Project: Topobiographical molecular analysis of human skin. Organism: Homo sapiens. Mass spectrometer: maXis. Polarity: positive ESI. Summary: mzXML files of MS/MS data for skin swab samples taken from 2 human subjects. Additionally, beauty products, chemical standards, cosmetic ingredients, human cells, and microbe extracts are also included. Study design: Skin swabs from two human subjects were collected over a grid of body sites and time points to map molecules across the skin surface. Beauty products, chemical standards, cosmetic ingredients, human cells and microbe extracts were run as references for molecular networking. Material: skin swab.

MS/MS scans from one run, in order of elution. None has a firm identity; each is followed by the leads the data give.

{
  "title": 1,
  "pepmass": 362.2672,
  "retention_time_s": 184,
  "peaks": [[94.0678, 51], [95.0635, 51], [102.0672, 88], [105.0339, 220, "C7H5O+"], [106.1308, 61], [114.0909, 64, "C6H12NO+"], [119.0450, 59], [123.0827, 98], [133.0852, 203], [135.0953, 71], [137.0958, 73, "C9H13O+"], [146.0936, 90], [155.0991, 64], [163.0752, 999, "C10H11O2+"], [164.0819, 154], [177.1126, 178], [179.0787, 59], [181.0529, 68], [192.0939, 56], [210.1521, 59], [234.1953, 78], [249.9730, 56], [251.1997, 210, "C16H27O2+"], [253.2056, 54], [280.2235, 61, "C17H30NO2+ (loss of C5H6O)"], [286.1875, 61], [292.0223, 64], [307.0481, 61], [308.2197, 107, "C18H30NO3+ (loss of C4H6)"], [312.1206, 56], [324.1095, 66], [325.2282, 73], [326.2304, 154], [327.2347, 78], [343.1959, 61], [344.2402, 64]]
}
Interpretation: Best ion formula, uncertain: C22H36NO3+. Confidence 0.66.

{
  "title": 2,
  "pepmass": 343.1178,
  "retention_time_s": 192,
  "peaks": [[105.0332, 427, "C7H5O+"], [108.0216, 75], [119.0863, 61, "C9H11+"], [122.0375, 112], [127.0431, 70], [129.0680, 73, "C10H9+"], [131.0861, 75, "C10H11+"], [133.1016, 64, "C10H13+"], [137.0614, 120], [149.0957, 61, "C10H13O+"], [160.1223, 61], [163.0756, 999, "C10H11O2+"], [164.0783, 223], [165.0871, 75], [175.0863, 67], [181.0508, 232], [186.1202, 64], [189.0857, 67], [199.0196, 61], [202.0745, 59], [213.1483, 59], [219.0702, 70], [232.0734, 61], [233.1965, 67], [245.1432, 67], [245.9657, 59], [249.1879, 67], [251.2008, 59], [265.0532, 64], [273.1842, 78], [295.0439, 64], [295.1324, 73], [325.0892, 142], [326.2349, 81], [327.2403, 70], [341.2034, 84]]
}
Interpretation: Best ion formula, uncertain: C19H19O6+. Confidence 0.57.

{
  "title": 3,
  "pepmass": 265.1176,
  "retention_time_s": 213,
  "peaks": [[98.9879, 71], [107.0524, 74], [115.0542, 223, "C9H7+"], [117.0660, 155, "C4H9N2O2+"], [119.0861, 74, "C9H11+"], [123.0853, 78], [130.0424, 120], [134.9843, 81], [145.0688, 155], [146.0676, 116], [155.0622, 149], [156.0547, 120], [159.1149, 71, "C12H15+"], [167.0711, 155, "C9H11O3+ (loss of C4H6N2O)"], [173.0604, 618, "C11H9O2+ (loss of C2H8N2O2)"], [174.0598, 107], [177.1018, 74, "C10H13N2O+ (loss of C3H4O3)"], [190.0621, 705], [191.0686, 71, "C11H11O3+ (loss of C2H6N2O)"], [195.0814, 71], [203.0690, 207, "C12H11O3+ (loss of CH6N2O)"], [204.0844, 71], [205.0849, 999, "C12H13O3+ (loss of CH4N2O)"], [206.0884, 103], [207.1078, 78], [217.0862, 398], [220.0421, 107], [221.0874, 78], [223.1020, 71], [227.1714, 71], [229.1685, 71], [235.0915, 171], [243.0957, 84], [247.0798, 84], [247.1267, 71], [249.1530, 71]]
}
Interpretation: Composition C13H17N2O4+; not identified further. This scan alone may not settle the call. Confidence 0.92.

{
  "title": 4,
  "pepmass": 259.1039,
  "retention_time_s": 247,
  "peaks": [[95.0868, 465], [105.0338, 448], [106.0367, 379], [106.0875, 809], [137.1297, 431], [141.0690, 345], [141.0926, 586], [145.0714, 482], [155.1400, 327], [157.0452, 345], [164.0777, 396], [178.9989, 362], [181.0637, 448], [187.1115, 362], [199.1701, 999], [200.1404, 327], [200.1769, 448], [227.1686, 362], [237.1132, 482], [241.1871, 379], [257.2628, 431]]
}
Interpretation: Best ion formula, uncertain: C12H16N2NaO3+. Another ion of the same compound would help confirm this.

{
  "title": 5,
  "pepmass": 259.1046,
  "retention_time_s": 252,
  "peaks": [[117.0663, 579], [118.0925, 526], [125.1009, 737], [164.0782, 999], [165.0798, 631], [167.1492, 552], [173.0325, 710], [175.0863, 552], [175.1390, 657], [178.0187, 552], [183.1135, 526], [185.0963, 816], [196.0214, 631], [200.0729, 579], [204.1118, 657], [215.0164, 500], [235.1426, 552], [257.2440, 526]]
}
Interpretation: Best ion formula, uncertain: C12H16N2NaO3+. Another ion of the same compound would help confirm this.

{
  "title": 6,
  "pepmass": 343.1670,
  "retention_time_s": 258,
  "peaks": [[105.0334, 505, "C7H5O+"], [105.0725, 61], [106.0354, 82], [111.0826, 47], [121.0996, 49, "C9H13+"], [131.0838, 47, "C10H11+"], [135.1208, 63], [139.1158, 44], [155.1102, 51], [163.0748, 999, "C10H11O2+"], [164.0784, 197], [165.0826, 56], [166.0892, 44], [169.0799, 44], [176.1455, 47], [189.1240, 44, "C8H17N2O3+"], [211.1274, 49], [224.1788, 56], [237.1499, 44], [291.1974, 49], [307.1881, 42], [324.2098, 65], [325.2381, 61]]
}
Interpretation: Best ion formula, uncertain: C19H23N2O4+. This scan alone may not settle the call. Confidence 0.72.

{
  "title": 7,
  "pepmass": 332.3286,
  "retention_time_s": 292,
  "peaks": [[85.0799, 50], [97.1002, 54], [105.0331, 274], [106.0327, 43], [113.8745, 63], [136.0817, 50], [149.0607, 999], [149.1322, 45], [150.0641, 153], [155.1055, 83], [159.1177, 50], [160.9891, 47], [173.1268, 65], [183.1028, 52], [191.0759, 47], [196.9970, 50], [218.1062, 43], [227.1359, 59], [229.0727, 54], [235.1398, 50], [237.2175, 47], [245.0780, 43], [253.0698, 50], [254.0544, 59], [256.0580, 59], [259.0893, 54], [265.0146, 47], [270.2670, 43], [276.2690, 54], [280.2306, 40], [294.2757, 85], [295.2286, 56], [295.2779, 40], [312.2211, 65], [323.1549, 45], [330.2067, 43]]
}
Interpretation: Best ion formula, uncertain: C23H42N+. This scan alone may not settle the call. Some main peaks are unassigned, so the spectrum may be mixed.

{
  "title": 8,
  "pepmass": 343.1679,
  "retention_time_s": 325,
  "peaks": [[105.0332, 414, "C7H5O+"], [106.0394, 100], [141.0666, 48, "C6H9N2O2+"], [149.0591, 191, "C9H9O2+"], [163.0762, 999, "C10H11O2+"], [164.0781, 160], [165.0812, 80], [169.1136, 43], [176.9592, 41], [188.0482, 56], [194.9733, 48], [197.1153, 50, "C11H17O3+"], [212.0818, 41], [249.0466, 41], [256.0259, 59], [267.2068, 41], [283.0202, 41], [284.2635, 91], [285.0250, 48], [292.1651, 48], [307.1806, 48], [311.2291, 74], [325.2432, 41], [340.7362, 48], [341.1107, 46]]
}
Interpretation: Best ion formula, uncertain: C19H23N2O4+. This scan alone may not settle the call. Confidence 0.70.
